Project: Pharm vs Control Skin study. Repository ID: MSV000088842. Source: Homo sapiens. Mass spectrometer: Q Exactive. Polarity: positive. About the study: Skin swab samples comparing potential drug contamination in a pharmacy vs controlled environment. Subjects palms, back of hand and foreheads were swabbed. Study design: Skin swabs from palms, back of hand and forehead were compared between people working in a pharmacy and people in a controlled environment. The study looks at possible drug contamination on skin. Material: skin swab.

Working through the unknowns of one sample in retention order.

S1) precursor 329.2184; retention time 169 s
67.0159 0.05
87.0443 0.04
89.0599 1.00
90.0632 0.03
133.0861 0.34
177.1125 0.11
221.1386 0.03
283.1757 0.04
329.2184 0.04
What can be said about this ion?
Ion C15H29N4O4+, likely [M+H]+ of C15H28N4O4; structure open. Class: Carboxylic acids and derivatives. A better scan would help confirm this.

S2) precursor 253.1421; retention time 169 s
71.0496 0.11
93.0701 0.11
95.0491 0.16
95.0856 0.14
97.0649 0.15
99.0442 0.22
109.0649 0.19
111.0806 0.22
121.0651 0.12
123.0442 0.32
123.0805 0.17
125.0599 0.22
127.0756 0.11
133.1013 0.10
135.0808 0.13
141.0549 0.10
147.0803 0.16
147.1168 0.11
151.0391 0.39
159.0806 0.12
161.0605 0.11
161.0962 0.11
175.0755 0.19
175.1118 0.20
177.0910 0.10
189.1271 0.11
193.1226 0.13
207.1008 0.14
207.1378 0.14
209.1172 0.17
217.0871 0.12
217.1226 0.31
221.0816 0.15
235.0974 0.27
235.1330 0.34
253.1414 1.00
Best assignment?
Losses from the precursor: CH2O2 to 207.1378, C2H6O to 207.1008, CH2O2 + H2O to 189.1271. By mass alone: 147.1168 C11H15+, 147.0803 C10H11O+, 141.0549 C7H9O3+, 135.0808 C9H11O+, 133.1013 C10H13+, 127.0756 C7H11O2+, 125.0599 C7H9O2+, 123.0805 C8H11O+, 123.0442 C7H7O2+, 121.0651 C8H9O+, 111.0806 C7H11O+, 109.0649 C7H9O+, 99.0442 C5H7O2+, 97.0649 C6H9O+, 95.0856 C7H11+, 95.0491 C6H7O+, 93.0701 C7H9+, 71.0496 C4H7O+. Formula: undetermined. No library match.

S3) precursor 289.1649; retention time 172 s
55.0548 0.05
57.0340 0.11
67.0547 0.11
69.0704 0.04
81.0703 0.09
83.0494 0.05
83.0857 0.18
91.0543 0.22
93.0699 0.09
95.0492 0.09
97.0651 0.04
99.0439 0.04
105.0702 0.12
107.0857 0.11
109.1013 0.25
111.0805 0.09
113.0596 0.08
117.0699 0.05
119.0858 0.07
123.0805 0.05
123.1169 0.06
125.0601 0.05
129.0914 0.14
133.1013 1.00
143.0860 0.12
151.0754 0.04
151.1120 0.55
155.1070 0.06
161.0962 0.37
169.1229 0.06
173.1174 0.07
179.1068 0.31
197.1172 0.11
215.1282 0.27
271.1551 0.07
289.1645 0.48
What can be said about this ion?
A weak lead: MG 11:2;O2, C14H24O6, [M+H]+.
Fragment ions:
- m/z 55.0548 C4H7+
- m/z 57.0340 C3H5O+
- m/z 67.0547 C5H7+
- m/z 69.0704 C5H9+
- m/z 81.0703 C6H9+
- m/z 83.0494 C5H7O+
- m/z 83.0857 C6H11+
- m/z 91.0543 C7H7+
- m/z 93.0699 C7H9+
- m/z 95.0492 C6H7O+
- m/z 97.0651 C6H9O+
- m/z 99.0439 C5H7O2+
- m/z 105.0702 C8H9+
- m/z 107.0857 C8H11+
- m/z 109.1013 C8H13+
- m/z 111.0805 C7H11O+
- m/z 113.0596 C6H9O2+
- m/z 117.0699 C9H9+
- m/z 119.0858 C9H11+
- m/z 123.0805 C8H11O+
- m/z 123.1169 C9H15+
- m/z 125.0601 C7H9O2+
- m/z 129.0914 C7H13O2+
- m/z 133.1013 C10H13+
- m/z 143.0860 C11H11+
- m/z 151.1120 C10H15O+
- m/z 155.1070 C9H15O2+
- m/z 161.0962 C11H13O+
- m/z 169.1229 C10H17O2+
- m/z 173.1174 C9H17O3+
- m/z 179.1068 C11H15O2+
- m/z 197.1172 C11H17O3+ (C3H8O3 lost)
- m/z 215.1282 C11H19O4+ (C3H6O2 lost)
- m/z 271.1551 C14H23O5+ (H2O lost)
- m/z 289.1645 C14H25O6+ precursor

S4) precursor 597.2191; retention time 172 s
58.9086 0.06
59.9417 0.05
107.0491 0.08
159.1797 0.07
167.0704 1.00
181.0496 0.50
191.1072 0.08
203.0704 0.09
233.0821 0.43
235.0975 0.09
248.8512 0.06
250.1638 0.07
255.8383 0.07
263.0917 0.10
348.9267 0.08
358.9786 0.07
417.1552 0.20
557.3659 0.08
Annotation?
Tentatively COc1cc(C(=O)C2COC(c3cc(OC)c(OC4OC(CO)C(O)C(O)C4O)c(OC)c3)C2CO)cc(OC)c1O or a related isomer (C28H36O14, [M+H]+). Class: Lignan glycosides.
Fragment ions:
- m/z 107.0491 C7H7O+
- m/z 167.0704 C9H11O3+
- m/z 181.0496 C9H9O4+
- m/z 191.1072 C12H15O2+
- m/z 203.0704 C12H11O3+
- m/z 233.0821 C13H13O4+
- m/z 235.0975 C13H15O4+
- m/z 263.0917 C14H15O5+
- m/z 417.1552 C22H25O8+

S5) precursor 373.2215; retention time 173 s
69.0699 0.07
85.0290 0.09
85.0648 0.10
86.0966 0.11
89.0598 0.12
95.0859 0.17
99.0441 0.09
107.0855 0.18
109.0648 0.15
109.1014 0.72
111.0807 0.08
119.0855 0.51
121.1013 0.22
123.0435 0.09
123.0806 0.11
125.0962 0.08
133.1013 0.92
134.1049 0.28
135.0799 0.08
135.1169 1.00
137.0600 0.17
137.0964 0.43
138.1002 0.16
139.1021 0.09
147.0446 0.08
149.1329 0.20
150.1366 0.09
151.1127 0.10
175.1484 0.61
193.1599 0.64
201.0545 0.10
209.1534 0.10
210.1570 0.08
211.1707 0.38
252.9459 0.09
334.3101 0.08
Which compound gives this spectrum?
By mass alone: 149.1329 C11H17+, 137.0964 C9H13O+, 137.0600 C8H9O2+, 135.1169 C10H15+, 133.1013 C10H13+, 125.0962 C8H13O+, 123.0806 C8H11O+, 121.1013 C9H13+, 119.0855 C9H11+, 111.0807 C7H11O+, 109.1014 C8H13+, 109.0648 C7H9O+, 107.0855 C8H11+, 99.0441 C5H7O2+, 95.0859 C7H11+, 89.0598 C4H9O2+, 86.0966 C5H12N+, 85.0648 C5H9O+, 85.0290 C4H5O2+, 69.0699 C5H9+. Formula: undetermined. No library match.

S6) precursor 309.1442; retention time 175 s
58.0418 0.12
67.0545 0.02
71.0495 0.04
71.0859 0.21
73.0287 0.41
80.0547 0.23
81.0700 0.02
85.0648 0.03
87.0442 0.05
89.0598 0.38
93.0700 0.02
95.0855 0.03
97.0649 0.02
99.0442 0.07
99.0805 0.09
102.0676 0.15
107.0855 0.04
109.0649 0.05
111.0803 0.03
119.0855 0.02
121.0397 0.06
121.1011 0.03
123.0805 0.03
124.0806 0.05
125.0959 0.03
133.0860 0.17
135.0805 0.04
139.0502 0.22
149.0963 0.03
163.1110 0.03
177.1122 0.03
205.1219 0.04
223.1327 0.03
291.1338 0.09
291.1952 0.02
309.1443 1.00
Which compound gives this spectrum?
Ion C15H21N2O5+, likely [M+H]+ of C15H20N2O5; structure open. A better scan would help confirm this.
Fragment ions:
- m/z 67.0545 C5H7+
- m/z 71.0495 C4H7O+
- m/z 71.0859 C5H11+
- m/z 73.0287 C3H5O2+
- m/z 81.0700 C6H9+
- m/z 85.0648 C5H9O+
- m/z 87.0442 C4H7O2+
- m/z 89.0598 C4H9O2+
- m/z 93.0700 C7H9+
- m/z 95.0855 C7H11+
- m/z 97.0649 C6H9O+
- m/z 99.0442 C5H7O2+
- m/z 99.0805 C6H11O+
- m/z 107.0855 C8H11+
- m/z 109.0649 C7H9O+
- m/z 111.0803 C7H11O+
- m/z 119.0855 C9H11+
- m/z 121.0397 C6H5N2O+
- m/z 121.1011 C9H13+
- m/z 123.0805 C8H11O+
- m/z 125.0959 C8H13O+
- m/z 133.0860 C6H13O3+
- m/z 135.0805 C9H11O+
- m/z 139.0502 C6H7N2O2+
- m/z 149.0963 C10H13O+
- m/z 163.1110 C11H15O+
- m/z 177.1122 C8H17O4+
- m/z 205.1219 C13H17O2+
- m/z 223.1327 C13H19O3+ (C2H2N2O2 lost)
- m/z 291.1338 C15H19N2O4+ (H2O lost)
- m/z 309.1443 C15H21N2O5+ precursor

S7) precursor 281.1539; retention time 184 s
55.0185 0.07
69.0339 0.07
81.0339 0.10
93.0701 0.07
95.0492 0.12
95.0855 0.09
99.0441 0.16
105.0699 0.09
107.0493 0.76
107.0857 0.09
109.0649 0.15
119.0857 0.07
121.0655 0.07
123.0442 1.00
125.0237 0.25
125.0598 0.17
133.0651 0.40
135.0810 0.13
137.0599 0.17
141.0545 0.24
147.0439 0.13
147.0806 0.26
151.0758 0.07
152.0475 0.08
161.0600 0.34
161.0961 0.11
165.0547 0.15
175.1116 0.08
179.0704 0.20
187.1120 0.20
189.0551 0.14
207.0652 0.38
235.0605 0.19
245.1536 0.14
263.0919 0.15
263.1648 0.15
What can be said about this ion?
Tentative composition C19H21O2+.
Fragment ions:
- m/z 55.0185 C3H3O+
- m/z 69.0339 C4H5O+
- m/z 81.0339 C5H5O+
- m/z 93.0701 C7H9+
- m/z 95.0492 C6H7O+
- m/z 95.0855 C7H11+
- m/z 99.0441 C5H7O2+
- m/z 105.0699 C8H9+
- m/z 107.0493 C7H7O+
- m/z 107.0857 C8H11+
- m/z 109.0649 C7H9O+
- m/z 119.0857 C9H11+
- m/z 121.0655 C8H9O+
- m/z 123.0442 C7H7O2+
- m/z 125.0598 C7H9O2+
- m/z 133.0651 C9H9O+
- m/z 135.0810 C9H11O+
- m/z 137.0599 C8H9O2+
- m/z 147.0439 C9H7O2+
- m/z 147.0806 C10H11O+
- m/z 151.0758 C9H11O2+
- m/z 161.0600 C10H9O2+
- m/z 161.0961 C11H13O+
- m/z 175.1116 C12H15O+
- m/z 187.1120 C13H15O+ (C6H6O lost)

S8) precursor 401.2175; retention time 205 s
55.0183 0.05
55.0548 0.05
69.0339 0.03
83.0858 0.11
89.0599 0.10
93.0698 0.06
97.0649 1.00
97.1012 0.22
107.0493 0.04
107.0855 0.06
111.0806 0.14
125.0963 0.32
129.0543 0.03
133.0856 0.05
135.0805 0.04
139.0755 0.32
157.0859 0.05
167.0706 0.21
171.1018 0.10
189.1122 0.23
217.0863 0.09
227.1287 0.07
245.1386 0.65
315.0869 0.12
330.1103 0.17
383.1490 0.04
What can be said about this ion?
Tentative composition C20H33O8+. The call may need more than this one scan.
Fragment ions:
- m/z 55.0183 C3H3O+
- m/z 55.0548 C4H7+
- m/z 83.0858 C6H11+
- m/z 89.0599 C4H9O2+
- m/z 93.0698 C7H9+
- m/z 97.0649 C6H9O+
- m/z 97.1012 C7H13+
- m/z 107.0855 C8H11+
- m/z 111.0806 C7H11O+
- m/z 125.0963 C8H13O+
- m/z 133.0856 C6H13O3+
- m/z 135.0805 C9H11O+
- m/z 139.0755 C8H11O2+
- m/z 157.0859 C8H13O3+
- m/z 167.0706 C9H11O3+
- m/z 171.1018 C9H15O3+
- m/z 189.1122 C9H17O4+
- m/z 217.0863 C13H13O3+
- m/z 227.1287 C12H19O4+
- m/z 245.1386 C12H21O5+

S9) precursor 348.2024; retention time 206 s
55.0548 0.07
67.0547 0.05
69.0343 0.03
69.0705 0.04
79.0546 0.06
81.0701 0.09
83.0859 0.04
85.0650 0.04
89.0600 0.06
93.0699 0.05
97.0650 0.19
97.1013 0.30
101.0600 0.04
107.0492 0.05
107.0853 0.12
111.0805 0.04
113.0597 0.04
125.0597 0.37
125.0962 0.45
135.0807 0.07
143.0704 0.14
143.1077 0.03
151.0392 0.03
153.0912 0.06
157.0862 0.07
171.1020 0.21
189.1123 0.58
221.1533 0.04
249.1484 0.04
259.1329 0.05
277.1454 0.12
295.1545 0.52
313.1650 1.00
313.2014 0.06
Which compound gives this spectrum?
Tentative composition C16H30NO7+.
Fragment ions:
- m/z 55.0548 C4H7+
- m/z 67.0547 C5H7+
- m/z 69.0705 C5H9+
- m/z 79.0546 C6H7+
- m/z 81.0701 C6H9+
- m/z 85.0650 C5H9O+
- m/z 89.0600 C4H9O2+
- m/z 93.0699 C7H9+
- m/z 97.0650 C6H9O+
- m/z 97.1013 C7H13+
- m/z 107.0492 C7H7O+
- m/z 107.0853 C8H11+
- m/z 111.0805 C7H11O+
- m/z 125.0597 C7H9O2+
- m/z 125.0962 C8H13O+
- m/z 135.0807 C9H11O+
- m/z 143.0704 C7H11O3+
- m/z 153.0912 C9H13O2+
- m/z 157.0862 C8H13O3+
- m/z 171.1020 C9H15O3+
- m/z 189.1123 C9H17O4+
- m/z 249.1484 C15H21O3+ (CH9NO4 lost)
- m/z 259.1329 C16H19O3+ (H11NO4 lost)
- m/z 295.1545 C16H23O5+ (2 H2O + NH3 lost)
- m/z 313.1650 C16H25O6+ (H2O + NH3 lost)

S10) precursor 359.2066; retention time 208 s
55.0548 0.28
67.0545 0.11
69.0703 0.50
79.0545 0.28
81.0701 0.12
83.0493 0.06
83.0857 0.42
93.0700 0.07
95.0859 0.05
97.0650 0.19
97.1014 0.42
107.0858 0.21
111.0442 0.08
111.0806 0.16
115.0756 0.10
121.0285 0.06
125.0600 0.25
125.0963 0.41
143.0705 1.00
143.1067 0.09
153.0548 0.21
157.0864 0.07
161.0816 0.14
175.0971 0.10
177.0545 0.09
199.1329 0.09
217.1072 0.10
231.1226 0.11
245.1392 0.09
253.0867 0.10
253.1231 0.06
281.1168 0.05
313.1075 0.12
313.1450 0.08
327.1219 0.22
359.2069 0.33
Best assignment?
Ion C18H31O7+, likely [M+H]+ of C18H30O7; structure open.
Fragment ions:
- m/z 55.0548 C4H7+
- m/z 67.0545 C5H7+
- m/z 69.0703 C5H9+
- m/z 79.0545 C6H7+
- m/z 81.0701 C6H9+
- m/z 83.0493 C5H7O+
- m/z 83.0857 C6H11+
- m/z 93.0700 C7H9+
- m/z 95.0859 C7H11+
- m/z 97.0650 C6H9O+
- m/z 97.1014 C7H13+
- m/z 107.0858 C8H11+
- m/z 111.0442 C6H7O2+
- m/z 111.0806 C7H11O+
- m/z 115.0756 C6H11O2+
- m/z 121.0285 C7H5O2+
- m/z 125.0600 C7H9O2+
- m/z 125.0963 C8H13O+
- m/z 143.0705 C7H11O3+
- m/z 143.1067 C8H15O2+
- m/z 153.0548 C8H9O3+
- m/z 157.0864 C8H13O3+
- m/z 161.0816 C7H13O4+
- m/z 175.0971 C8H15O4+
- m/z 177.0545 C10H9O3+
- m/z 199.1329 C11H19O3+
- m/z 217.1072 C10H17O5+
- m/z 231.1226 C11H19O5+
- m/z 245.1392 C12H21O5+
- m/z 359.2069 C18H31O7+ precursor
Structure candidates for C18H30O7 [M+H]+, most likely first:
- 9-[(8-carboxyoctanoyl)oxy]-9-oxononanoic acid, O=C(O)CCCCCCCC(=O)OC(=O)CCCCCCCC(=O)O: 0.13
- none of these: 0.87

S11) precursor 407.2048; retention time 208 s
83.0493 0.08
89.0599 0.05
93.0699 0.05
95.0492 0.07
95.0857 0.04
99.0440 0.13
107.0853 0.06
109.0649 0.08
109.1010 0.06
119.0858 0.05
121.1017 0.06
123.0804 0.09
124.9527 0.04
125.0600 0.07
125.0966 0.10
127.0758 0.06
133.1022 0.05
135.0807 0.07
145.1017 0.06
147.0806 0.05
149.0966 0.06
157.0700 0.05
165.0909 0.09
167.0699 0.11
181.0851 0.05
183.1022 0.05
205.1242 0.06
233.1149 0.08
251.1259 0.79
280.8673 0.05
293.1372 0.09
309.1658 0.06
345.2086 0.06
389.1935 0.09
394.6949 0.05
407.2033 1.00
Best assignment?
Tentative composition C20H32NaO7+. A better scan would help confirm this.
Fragment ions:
- m/z 83.0493 C5H7O+
- m/z 89.0599 C4H9O2+
- m/z 93.0699 C7H9+
- m/z 95.0492 C6H7O+
- m/z 95.0857 C7H11+
- m/z 99.0440 C5H7O2+
- m/z 107.0853 C8H11+
- m/z 109.0649 C7H9O+
- m/z 109.1010 C8H13+
- m/z 119.0858 C9H11+
- m/z 121.1017 C9H13+
- m/z 123.0804 C8H11O+
- m/z 125.0600 C7H9O2+
- m/z 125.0966 C8H13O+
- m/z 127.0758 C7H11O2+
- m/z 133.1022 C10H13+
- m/z 135.0807 C9H11O+
- m/z 145.1017 C11H13+
- m/z 147.0806 C10H11O+
- m/z 149.0966 C10H13O+
- m/z 165.0909 C10H13O2+
- m/z 167.0699 C9H11O3+
- m/z 183.1022 C10H15O3+
- m/z 233.1149 C12H18NaO3+
- m/z 251.1259 C12H20NaO4+
- m/z 293.1372 C14H22NaO5+
- m/z 389.1935 C20H30NaO6+ (H2O lost)
- m/z 407.2033 C20H32NaO7+ precursor

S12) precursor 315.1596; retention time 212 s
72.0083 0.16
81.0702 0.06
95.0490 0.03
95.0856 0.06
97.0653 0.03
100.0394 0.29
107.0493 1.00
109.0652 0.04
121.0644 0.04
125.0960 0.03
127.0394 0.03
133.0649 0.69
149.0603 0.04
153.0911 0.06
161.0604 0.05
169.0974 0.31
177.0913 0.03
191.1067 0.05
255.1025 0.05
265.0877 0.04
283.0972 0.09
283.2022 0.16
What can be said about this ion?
Tentatively Platyphyllonol, O=C(CCc1ccc(O)cc1)CC(O)CCc1ccc(O)cc1 or a related isomer (C19H22O4, [M+H]+).
Fragment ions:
- m/z 81.0702 C6H9+
- m/z 95.0856 C7H11+
- m/z 107.0493 C7H7O+
- m/z 109.0652 C7H9O+
- m/z 121.0644 C8H9O+
- m/z 133.0649 C9H9O+
- m/z 153.0911 C9H13O2+
- m/z 161.0604 C10H9O2+
- m/z 191.1067 C12H15O2+
- m/z 255.1025 C16H15O3+ (C3H8O lost)
Structure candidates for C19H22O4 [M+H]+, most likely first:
- Platyphyllonol, O=C(CCc1ccc(O)cc1)CC(O)CCc1ccc(O)cc1: 0.15
- none of these: 0.85

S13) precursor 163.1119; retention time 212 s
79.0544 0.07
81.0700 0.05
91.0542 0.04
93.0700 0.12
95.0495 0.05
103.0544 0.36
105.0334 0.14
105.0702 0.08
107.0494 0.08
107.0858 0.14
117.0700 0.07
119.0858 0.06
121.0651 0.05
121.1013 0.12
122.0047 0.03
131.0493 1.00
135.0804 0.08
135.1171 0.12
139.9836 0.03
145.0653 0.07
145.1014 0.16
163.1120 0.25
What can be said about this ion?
Composition C11H15O+; not identified further.
Fragment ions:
- m/z 79.0544 C6H7+ (C5H8O lost)
- m/z 81.0700 C6H9+ (C5H6O lost)
- m/z 93.0700 C7H9+ (C4H6O lost)
- m/z 95.0495 C6H7O+ (C5H8 lost)
- m/z 103.0544 C8H7+ (C3H8O lost)
- m/z 105.0334 C7H5O+ (C4H10 lost)
- m/z 105.0702 C8H9+ (C3H6O lost)
- m/z 107.0494 C7H7O+ (C4H8 lost)
- m/z 107.0858 C8H11+ (C3H4O lost)
- m/z 117.0700 C9H9+ (C2H6O lost)
- m/z 119.0858 C9H11+ (C2H4O lost)
- m/z 121.0651 C8H9O+ (C3H6 lost)
- m/z 121.1013 C9H13+ (C2H2O lost)
- m/z 135.0804 C9H11O+ (C2H4 lost)
- m/z 135.1171 C10H15+ (CO lost)
- m/z 145.1014 C11H13+ (H2O lost)
- m/z 163.1120 C11H15O+ precursor
Structure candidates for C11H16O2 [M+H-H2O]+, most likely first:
- Dihydroactinidiolide, CC1(C)CCCC2(C)OC(=O)C=C12: 0.04
- 3-hydroxy-3,7-dimethyl-2,3a,4,7a-tetrahydro-1H-inden-5-one, CC1=CC(=O)CC2C1CCC2(C)O: 0.04
- CCC(O)C=CC=CC=CC(C)=O (in silico): 0.03
- none of these: 0.89

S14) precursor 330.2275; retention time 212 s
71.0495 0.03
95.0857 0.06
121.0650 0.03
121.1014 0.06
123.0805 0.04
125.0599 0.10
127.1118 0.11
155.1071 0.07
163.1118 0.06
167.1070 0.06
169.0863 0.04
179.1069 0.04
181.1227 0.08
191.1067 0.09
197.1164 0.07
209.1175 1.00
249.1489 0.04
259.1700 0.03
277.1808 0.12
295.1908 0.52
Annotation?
Ion C17H32NO5+, likely [M+NH4]+ of C17H28O5; structure open. Much of the strong signal is not assigned to this ion.

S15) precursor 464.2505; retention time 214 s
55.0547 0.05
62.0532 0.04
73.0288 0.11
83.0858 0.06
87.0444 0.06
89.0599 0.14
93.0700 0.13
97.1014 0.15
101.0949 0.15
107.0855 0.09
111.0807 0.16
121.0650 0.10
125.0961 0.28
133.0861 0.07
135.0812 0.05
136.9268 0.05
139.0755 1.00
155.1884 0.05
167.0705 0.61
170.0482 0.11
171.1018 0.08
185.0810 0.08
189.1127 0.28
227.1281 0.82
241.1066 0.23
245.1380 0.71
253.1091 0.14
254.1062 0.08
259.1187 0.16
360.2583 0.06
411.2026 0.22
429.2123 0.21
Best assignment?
Tentative composition C21H38NO10+.
Fragment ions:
- m/z 55.0547 C4H7+
- m/z 73.0288 C3H5O2+
- m/z 83.0858 C6H11+
- m/z 87.0444 C4H7O2+
- m/z 89.0599 C4H9O2+
- m/z 93.0700 C7H9+
- m/z 97.1014 C7H13+
- m/z 107.0855 C8H11+
- m/z 111.0807 C7H11O+
- m/z 121.0650 C8H9O+
- m/z 125.0961 C8H13O+
- m/z 133.0861 C6H13O3+
- m/z 135.0812 C9H11O+
- m/z 139.0755 C8H11O2+
- m/z 167.0705 C9H11O3+
- m/z 171.1018 C9H15O3+
- m/z 185.0810 C9H13O4+
- m/z 189.1127 C9H17O4+
- m/z 227.1281 C12H19O4+
- m/z 241.1066 C12H17O5+
- m/z 245.1380 C12H21O5+
- m/z 253.1091 C16H15NO2+•
- m/z 259.1187 C12H19O6+
- m/z 411.2026 C21H31O8+ (2 H2O + NH3 lost)
- m/z 429.2123 C21H33O9+ (H2O + NH3 lost)
